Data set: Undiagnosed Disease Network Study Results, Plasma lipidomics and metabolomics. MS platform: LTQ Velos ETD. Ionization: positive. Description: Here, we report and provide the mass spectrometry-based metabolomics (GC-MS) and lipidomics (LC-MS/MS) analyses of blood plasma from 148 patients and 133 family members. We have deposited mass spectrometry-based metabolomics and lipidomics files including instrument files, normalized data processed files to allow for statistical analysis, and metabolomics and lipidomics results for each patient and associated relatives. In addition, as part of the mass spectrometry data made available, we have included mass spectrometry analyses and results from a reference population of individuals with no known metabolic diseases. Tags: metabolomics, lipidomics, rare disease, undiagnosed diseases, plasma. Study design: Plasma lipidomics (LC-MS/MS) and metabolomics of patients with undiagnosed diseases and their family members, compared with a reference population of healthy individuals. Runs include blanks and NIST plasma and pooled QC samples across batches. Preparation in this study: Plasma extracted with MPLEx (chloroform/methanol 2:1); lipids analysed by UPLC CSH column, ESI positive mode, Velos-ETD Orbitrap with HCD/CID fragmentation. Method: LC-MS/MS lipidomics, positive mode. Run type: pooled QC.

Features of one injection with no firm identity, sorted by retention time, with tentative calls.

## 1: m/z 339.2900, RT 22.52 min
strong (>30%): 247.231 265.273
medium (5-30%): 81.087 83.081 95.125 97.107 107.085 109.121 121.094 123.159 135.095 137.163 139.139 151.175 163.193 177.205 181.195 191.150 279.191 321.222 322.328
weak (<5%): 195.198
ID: Ion formula probably C21H39O3+. A better scan would help confirm this. Much of the strong signal is not assigned to this ion.

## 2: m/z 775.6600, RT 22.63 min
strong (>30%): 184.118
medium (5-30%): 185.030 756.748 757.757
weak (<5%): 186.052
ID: Ion formula probably C44H90N2O6P+. The selected precursor is its M+2 isotope peak.

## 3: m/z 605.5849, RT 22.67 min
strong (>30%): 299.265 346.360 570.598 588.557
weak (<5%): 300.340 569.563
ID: Likely inorganic or metal-containing ion. Estimated probability 0.80.

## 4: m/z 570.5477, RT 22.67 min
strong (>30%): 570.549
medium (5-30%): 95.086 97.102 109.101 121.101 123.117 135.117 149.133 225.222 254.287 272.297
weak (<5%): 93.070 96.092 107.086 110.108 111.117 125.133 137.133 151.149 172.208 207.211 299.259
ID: Low-mass fragments fit 151.149 C11H19+, 149.133 C11H17+, 137.133 C10H17+, 135.117 C10H15+, 125.133 C9H17+, 123.117 C9H15+, 121.101 C9H13+, 111.117 C8H15+, 109.101 C8H13+, 107.086 C8H11+, 97.102 C7H13+, 95.086 C7H11+, 93.070 C7H9+. Formula: undetermined. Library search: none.

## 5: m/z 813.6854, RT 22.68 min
strong (>30%): 184.076 [C12H10NO+]
medium (5-30%): 753.669 754.664 783.432 795.825
weak (<5%): 752.762 813.677 [precursor]
ID: Likely the lipid SM 42:2;O2 (C47H93N2O6P, [M+H]+). Estimated probability 0.84.

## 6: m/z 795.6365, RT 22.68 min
strong (>30%): 612.571 736.564 [C41H80NNaO6P+ (loss of C3H9N)]
medium (5-30%): 146.982 [C2H5NaO4P+] 613.575 737.568
weak (<5%): 572.578 590.591 795.638 [precursor]
ID: Likely formula C44H89N2O6P ([M+Na]+, ion C44H89N2NaO6P+). Likely class: Sphingolipids. Estimated probability 0.78.

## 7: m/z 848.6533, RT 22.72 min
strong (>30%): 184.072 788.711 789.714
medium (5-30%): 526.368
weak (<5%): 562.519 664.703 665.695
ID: Ion formula probably C50H91NO7P+. Much of the strong signal is not assigned to this ion.

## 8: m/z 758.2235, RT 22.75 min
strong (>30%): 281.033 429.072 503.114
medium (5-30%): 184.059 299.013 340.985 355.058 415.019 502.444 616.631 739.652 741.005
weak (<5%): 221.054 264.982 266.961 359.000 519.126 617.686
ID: Likely siloxane background ion. A better scan would help confirm this. Estimated probability 0.93.

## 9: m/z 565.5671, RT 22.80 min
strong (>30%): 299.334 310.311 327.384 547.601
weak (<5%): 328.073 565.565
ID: The ion is C36H73N2O2+. A better scan would help confirm this.

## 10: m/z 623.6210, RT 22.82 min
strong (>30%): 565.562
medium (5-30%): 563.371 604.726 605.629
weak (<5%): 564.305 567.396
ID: Likely inorganic or metal-containing ion. A better scan would help confirm this. Estimated probability 0.78.

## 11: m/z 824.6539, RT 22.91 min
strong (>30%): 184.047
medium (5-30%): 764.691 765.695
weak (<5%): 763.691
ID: Ion formula probably C48H91NO7P+. A better scan would help confirm this.

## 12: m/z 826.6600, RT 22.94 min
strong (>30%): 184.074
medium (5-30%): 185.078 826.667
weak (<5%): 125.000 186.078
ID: Likely the lipid PC O-40:4 (C48H90NO7P, [M+H]+). The selected precursor is its M+2 isotope peak. Estimated probability 0.87.

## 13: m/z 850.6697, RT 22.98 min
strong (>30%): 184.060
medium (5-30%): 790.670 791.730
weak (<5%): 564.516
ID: Ion formula probably C50H93NO7P+. A better scan would help confirm this.

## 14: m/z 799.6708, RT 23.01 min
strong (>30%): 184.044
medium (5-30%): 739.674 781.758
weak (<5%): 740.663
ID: Likely formula C46H91N2O6P ([M+H]+, ion C46H92N2O6P+). A better scan would help confirm this. Estimated probability 0.74.

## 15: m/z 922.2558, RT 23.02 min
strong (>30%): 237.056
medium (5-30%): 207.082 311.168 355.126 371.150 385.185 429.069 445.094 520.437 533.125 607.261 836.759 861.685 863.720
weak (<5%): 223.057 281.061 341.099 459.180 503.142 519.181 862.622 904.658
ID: Likely siloxane background ion. A better scan would help confirm this. Estimated probability 0.93.

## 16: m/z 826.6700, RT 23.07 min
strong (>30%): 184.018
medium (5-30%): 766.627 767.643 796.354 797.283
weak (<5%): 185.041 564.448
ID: Ion formula probably C48H93NO7P+. Much of the strong signal is not assigned to this ion.

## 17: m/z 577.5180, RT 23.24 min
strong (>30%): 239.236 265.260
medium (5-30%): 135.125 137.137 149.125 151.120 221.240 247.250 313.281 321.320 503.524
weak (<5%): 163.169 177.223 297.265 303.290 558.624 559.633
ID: The ion is C37H69O4+. A better scan would help confirm this.

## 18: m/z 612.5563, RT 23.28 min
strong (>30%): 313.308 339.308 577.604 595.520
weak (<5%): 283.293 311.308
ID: The ion is C37H74NO5+. A better scan would help confirm this.

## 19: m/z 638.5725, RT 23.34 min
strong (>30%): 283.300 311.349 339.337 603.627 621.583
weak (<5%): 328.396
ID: The ion is C39H76NO5+. A better scan would help confirm this. Much of the strong signal is not assigned to this ion.

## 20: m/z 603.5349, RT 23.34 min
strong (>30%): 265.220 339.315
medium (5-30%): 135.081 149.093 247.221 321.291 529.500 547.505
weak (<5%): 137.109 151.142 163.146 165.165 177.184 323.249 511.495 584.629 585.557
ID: The ion is C39H71O4+. A better scan would help confirm this.

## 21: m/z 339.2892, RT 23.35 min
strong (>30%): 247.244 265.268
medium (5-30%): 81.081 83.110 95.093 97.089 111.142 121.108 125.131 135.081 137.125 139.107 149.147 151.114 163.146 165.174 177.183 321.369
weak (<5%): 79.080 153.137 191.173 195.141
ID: Ion formula probably C21H39O3+. Much of the strong signal is not assigned to this ion.

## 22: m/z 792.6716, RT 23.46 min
strong (>30%): 264.283 612.633 [C39H82NO3+ (loss of C9H8O4)]
medium (5-30%): 614.634 630.657 [C43H84NO+ (loss of C5H6O6)]
weak (<5%): 600.630 667.697
ID: Likely the lipid HexCer 42:2;O2 (C48H91NO8, [M+H-H2O]+). Estimated probability 0.79.
